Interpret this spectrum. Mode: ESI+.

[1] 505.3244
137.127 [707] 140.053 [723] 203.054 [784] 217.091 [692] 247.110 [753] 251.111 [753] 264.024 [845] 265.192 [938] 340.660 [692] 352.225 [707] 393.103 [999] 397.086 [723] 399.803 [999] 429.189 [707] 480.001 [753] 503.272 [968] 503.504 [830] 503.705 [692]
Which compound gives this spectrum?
Tentative composition C26H46N2NaO6+. Another ion of the same compound would help confirm this. Eluted at 186 s.

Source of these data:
Source: Cyanobacteria
Instrument: maXis
Preparation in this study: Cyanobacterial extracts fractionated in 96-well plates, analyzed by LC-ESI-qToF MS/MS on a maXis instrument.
Sample metadata: method: LC-ESI-qToF MS/MS, maXis
Data set: Cyanobacteria
